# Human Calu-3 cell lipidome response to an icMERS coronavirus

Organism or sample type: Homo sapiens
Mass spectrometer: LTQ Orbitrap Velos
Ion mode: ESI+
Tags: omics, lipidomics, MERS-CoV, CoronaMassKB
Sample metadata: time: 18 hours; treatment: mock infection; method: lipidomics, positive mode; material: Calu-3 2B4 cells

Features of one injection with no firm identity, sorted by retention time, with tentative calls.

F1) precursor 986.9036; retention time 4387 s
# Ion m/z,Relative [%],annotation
575.6313,2,
577.6474,6,
603.6647,54,
605.6246,5,C41H81O2+
631.6934,10,
659.6990,12,
685.7615,5,
687.7260,100,
713.7455,6,
715.7405,3,
969.9386,24,
Assignment: Ion formula C63H120NO6+; adduct and structure open. Likely class: Glycerolipids. A better scan would help confirm this.

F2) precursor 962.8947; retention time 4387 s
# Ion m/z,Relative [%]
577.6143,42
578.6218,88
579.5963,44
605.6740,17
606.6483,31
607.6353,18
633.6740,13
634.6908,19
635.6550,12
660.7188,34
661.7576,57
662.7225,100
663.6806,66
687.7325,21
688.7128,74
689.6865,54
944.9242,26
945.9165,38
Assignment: Ion formula C61H118NO6+; adduct and structure open. What was isolated is the M+2 isotope of that ion.

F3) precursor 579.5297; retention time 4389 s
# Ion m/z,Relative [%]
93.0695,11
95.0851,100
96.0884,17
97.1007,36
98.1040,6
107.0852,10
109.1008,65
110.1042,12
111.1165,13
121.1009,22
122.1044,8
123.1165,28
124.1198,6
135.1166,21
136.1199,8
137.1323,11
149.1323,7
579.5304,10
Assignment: Small ions: 149.1323 C11H17+, 137.1323 C10H17+, 135.1166 C10H15+, 123.1165 C9H15+, 121.1009 C9H13+, 111.1165 C8H15+, 109.1008 C8H13+, 107.0852 C8H11+, 97.1007 C7H13+, 95.0851 C7H11+, 93.0695 C7H9+. Tentative formulas, best first: C37H71O4+, score 0.33. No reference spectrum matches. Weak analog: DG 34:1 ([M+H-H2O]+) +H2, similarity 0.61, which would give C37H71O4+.

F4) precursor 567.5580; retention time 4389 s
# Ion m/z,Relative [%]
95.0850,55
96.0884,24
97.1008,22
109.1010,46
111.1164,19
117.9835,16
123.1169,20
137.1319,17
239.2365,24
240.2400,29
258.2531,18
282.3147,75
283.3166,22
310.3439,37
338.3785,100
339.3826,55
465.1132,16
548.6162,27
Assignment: Tentative composition C39H71N2+. A better scan would help confirm this.

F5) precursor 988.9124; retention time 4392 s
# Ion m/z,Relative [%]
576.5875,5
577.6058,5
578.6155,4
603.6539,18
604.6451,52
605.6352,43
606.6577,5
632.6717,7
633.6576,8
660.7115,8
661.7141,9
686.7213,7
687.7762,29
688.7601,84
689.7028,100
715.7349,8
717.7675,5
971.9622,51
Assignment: Tentative composition C63H120NO6+. What was isolated is the M+2 isotope of that ion.

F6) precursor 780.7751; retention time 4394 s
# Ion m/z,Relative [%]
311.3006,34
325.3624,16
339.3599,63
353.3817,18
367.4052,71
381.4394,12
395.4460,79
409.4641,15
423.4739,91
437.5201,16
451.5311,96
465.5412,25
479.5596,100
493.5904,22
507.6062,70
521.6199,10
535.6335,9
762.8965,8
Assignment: Tentative composition C50H102NO4+. A better scan would help confirm this.

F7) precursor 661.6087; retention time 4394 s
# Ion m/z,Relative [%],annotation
95.0851,28,C7H11+
97.1007,17,C7H13+
107.0852,3,C8H11+
109.1008,21,C8H13+
111.1164,9,C8H15+
121.1009,9,C9H13+
123.1165,12,C9H15+
135.1165,9,C10H15+
137.1323,6,C10H17+
149.1323,5,C11H17+
151.1479,4,C11H19+
163.1479,2,C12H19+
165.1634,2,C12H21+
239.2365,3,C16H31O+
247.2417,4,C18H31+
265.2521,8,C18H33O+
349.3456,6,C24H45O+
661.6111,100,precursor
Assignment: Tentative composition C43H81O4+.

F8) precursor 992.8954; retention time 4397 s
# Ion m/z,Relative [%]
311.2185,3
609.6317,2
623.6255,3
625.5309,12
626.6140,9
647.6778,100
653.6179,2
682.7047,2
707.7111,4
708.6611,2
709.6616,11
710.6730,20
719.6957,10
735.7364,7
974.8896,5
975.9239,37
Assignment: Tentative composition C65H118NO5+. A better scan would help confirm this.

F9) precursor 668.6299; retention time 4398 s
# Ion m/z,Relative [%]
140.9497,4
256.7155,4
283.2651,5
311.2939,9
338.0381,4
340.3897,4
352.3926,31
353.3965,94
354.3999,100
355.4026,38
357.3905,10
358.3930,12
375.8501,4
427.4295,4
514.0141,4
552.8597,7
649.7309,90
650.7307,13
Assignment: Ion formula C45H82NO2+; adduct and structure open. A better scan would help confirm this.

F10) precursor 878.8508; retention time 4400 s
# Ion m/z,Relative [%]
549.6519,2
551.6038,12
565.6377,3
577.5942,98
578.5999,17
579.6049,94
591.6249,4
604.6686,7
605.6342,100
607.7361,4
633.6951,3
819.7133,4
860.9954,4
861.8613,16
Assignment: Tentative composition C56H112NO5+. A better scan would help confirm this.

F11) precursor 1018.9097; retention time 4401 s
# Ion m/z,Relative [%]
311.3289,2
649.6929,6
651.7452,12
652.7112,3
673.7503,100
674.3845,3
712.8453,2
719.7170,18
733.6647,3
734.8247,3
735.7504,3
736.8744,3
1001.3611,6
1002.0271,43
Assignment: Tentative composition C67H120NO5+. A better scan would help confirm this.

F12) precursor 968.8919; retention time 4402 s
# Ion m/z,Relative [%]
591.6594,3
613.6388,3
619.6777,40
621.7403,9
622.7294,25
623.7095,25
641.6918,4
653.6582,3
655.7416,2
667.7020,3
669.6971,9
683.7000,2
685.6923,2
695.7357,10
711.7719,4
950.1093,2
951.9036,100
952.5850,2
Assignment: Tentative composition C63H118NO5+. A better scan would help confirm this.

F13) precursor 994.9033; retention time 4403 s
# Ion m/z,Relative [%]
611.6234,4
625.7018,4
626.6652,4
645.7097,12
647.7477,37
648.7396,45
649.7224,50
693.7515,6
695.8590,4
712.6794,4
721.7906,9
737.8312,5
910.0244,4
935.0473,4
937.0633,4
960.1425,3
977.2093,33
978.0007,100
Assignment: Tentative composition C65H118NO5+. What was isolated is the M+2 isotope of that ion.

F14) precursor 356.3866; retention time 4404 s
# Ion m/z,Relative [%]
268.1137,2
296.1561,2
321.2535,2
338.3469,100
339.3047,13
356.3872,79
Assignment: Tentative composition C23H50NO+. A better scan would help confirm this. Some main peaks are unassigned, so the spectrum may be mixed.

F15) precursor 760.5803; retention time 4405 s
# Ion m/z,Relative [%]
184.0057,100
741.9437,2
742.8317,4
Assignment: Ion formula C42H83NO8P+; adduct and structure open. A better scan would help confirm this.
